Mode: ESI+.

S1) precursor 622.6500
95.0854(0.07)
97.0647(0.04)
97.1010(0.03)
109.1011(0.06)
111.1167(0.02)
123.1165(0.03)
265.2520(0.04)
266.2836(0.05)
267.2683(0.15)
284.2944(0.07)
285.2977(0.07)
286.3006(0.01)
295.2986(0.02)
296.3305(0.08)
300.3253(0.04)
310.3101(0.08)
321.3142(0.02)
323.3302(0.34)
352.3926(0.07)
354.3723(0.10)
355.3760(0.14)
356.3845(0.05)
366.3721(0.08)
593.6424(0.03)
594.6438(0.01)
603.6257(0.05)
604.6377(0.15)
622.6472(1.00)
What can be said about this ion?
Precursor loses H2O to 604.6377. Best ion formula, uncertain: C41H84NO2+. This scan alone may not settle the call. (p = 0.75). tR 3945 s.

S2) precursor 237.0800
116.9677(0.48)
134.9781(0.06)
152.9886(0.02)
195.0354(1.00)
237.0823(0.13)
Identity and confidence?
Reads as calcium adduct ion (CaC8H21O3S+). (p = 0.93). tR 3946 s.

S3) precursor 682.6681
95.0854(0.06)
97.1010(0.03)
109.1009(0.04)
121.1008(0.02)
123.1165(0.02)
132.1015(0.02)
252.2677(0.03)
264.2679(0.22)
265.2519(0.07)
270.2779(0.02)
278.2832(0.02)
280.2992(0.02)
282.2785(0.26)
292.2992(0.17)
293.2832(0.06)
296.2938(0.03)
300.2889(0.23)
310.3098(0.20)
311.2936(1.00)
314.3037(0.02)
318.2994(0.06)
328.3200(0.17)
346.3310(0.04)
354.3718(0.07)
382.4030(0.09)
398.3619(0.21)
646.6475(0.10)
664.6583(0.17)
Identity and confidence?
Precursor loses H2O to 664.6583, 2 H2O to 646.6475. Likely formula C43H87NO4 ([M+H]+, ion C43H88NO4+). Likely class: Sphingolipids. (p = 1.00). tR 3952 s.

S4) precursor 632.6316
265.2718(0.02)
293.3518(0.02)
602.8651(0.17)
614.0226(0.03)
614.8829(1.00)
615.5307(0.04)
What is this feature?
Ion formula C42H82NO2+; adduct and structure open. This scan alone may not settle the call. Some main peaks are unassigned, so the spectrum may be mixed. tR 3954 s.

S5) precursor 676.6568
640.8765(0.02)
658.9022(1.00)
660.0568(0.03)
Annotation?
Ion formula C44H86NO3+; adduct and structure open. This scan alone may not settle the call. Some main peaks are unassigned, so the spectrum may be mixed. tR 3969 s.

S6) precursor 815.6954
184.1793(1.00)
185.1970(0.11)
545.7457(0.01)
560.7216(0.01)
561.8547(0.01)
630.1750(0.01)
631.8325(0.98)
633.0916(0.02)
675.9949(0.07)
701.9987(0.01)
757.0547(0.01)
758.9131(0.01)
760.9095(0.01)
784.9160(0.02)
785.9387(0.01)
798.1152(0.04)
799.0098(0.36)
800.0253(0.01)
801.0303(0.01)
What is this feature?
Best ion formula, uncertain: C47H96N2O6P+. This scan alone may not settle the call. Some main peaks are unassigned, so the spectrum may be mixed. tR 3971 s.

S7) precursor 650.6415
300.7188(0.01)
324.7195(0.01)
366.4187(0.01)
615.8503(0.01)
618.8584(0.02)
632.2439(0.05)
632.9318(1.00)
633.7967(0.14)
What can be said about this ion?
Best ion formula, uncertain: C42H84NO3+. This scan alone may not settle the call. tR 3975 s.

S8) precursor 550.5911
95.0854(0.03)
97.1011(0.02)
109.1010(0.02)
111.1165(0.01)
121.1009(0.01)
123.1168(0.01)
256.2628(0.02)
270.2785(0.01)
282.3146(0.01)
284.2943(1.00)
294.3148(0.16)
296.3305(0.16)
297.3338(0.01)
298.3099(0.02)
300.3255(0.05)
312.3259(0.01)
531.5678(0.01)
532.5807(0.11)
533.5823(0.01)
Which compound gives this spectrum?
Precursor loses H2O to 532.5807. Best ion formula, uncertain: C37H76NO+. This scan alone may not settle the call. (p = 0.70). tR 3983 s.

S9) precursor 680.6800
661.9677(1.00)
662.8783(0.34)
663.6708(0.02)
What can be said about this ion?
Best ion formula, uncertain: C44H88NO3+. The selected precursor is its M+2 isotope peak. tR 3986 s.

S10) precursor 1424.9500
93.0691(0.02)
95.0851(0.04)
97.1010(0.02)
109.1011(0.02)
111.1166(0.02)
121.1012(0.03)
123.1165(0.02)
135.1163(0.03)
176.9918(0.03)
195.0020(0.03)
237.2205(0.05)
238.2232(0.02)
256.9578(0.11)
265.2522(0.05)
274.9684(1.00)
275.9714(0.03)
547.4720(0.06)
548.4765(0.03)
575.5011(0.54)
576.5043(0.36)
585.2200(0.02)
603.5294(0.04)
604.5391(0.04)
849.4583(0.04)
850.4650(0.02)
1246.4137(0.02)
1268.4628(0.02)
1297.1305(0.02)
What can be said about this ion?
Best ion formula, uncertain: C77H142NaO17P2+. The selected precursor is its M+1 isotope peak. (p = 0.69). tR 3988 s.

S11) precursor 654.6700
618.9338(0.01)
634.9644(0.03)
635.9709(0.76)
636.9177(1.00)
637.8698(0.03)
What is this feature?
Reads as inorganic or metal-containing ion. This scan alone may not settle the call. (p = 0.78). tR 3989 s.

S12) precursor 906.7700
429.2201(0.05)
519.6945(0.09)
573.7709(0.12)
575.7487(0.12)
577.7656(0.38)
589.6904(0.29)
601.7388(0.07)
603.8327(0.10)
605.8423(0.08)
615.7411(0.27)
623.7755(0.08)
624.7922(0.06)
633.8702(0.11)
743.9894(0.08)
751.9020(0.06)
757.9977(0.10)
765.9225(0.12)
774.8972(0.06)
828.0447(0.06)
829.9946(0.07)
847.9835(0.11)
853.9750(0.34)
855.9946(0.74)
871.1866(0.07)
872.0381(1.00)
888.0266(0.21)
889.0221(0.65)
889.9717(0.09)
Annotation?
Reads as siloxane background ion. This scan alone may not settle the call. (p = 0.93). tR 3990 s.

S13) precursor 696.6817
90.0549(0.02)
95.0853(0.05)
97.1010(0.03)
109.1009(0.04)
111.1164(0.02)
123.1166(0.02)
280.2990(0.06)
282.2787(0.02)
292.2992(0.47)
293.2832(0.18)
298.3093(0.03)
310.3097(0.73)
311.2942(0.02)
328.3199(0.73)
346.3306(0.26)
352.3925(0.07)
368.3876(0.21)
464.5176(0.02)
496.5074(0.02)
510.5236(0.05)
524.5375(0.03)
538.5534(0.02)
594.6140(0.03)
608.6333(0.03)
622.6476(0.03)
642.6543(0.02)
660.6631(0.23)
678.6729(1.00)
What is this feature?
Precursor loses H2O to 678.6729, 2 H2O to 660.6631. A weak lead: Cer 44:0;O3, C44H89NO4, [M+H]+. (p = 0.61). tR 3992 s.

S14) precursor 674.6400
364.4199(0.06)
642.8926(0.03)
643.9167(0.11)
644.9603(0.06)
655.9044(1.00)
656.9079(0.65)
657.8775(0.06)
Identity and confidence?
Ion formula C42H85NNaO3+; adduct and structure open. This ion alone may not settle the call. tR 3996 s.

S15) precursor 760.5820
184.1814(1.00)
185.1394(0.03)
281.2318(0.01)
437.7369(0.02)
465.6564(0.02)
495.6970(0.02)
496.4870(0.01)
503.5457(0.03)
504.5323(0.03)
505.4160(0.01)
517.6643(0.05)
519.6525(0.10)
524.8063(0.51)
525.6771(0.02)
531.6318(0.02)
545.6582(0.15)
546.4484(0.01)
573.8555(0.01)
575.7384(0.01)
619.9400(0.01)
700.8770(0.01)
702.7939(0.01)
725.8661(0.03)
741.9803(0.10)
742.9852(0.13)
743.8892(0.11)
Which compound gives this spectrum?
Ion formula C42H83NO8P+; adduct and structure open. tR 3999 s.

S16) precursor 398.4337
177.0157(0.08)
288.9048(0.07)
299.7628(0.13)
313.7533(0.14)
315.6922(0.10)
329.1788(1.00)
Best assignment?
Ion formula C26H56NO+; adduct and structure open. This scan alone may not settle the call. Some main peaks are unassigned, so the spectrum may be mixed. tR 3999 s.

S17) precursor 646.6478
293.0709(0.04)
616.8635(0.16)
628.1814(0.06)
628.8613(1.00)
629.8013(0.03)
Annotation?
Best ion formula, uncertain: C43H84NO2+. This scan alone may not settle the call. Some main peaks are unassigned, so the spectrum may be mixed. tR 4000 s.

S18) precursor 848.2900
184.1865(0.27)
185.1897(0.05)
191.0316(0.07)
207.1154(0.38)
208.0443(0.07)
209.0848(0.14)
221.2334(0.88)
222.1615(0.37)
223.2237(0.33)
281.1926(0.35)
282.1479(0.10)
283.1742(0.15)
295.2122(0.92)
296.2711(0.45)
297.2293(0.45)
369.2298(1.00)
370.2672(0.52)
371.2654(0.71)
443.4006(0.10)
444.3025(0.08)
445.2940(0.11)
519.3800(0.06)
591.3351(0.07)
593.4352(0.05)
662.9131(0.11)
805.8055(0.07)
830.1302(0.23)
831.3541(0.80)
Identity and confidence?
Reads as siloxane background ion. This scan alone may not settle the call. (p = 0.93). tR 4002 s.

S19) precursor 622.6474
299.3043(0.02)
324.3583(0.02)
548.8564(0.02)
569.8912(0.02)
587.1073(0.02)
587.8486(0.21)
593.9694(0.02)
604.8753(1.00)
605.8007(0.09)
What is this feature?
Best ion formula, uncertain: C41H84NO2+. Some main peaks are unassigned, so the spectrum may be mixed. tR 4005 s.

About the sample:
Organism: Homo sapiens
MS platform: LTQ Orbitrap Velos
Preparation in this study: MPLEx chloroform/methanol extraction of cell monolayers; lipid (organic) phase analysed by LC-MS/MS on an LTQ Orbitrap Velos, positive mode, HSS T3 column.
Sample: time: 36 h; treatment: icMERS-CoV infection; method: lipidomics LC-MS/MS positive mode, HSS T3 column, LTQ Orbitrap Velos; material: primary human airway epithelial cells
Dataset: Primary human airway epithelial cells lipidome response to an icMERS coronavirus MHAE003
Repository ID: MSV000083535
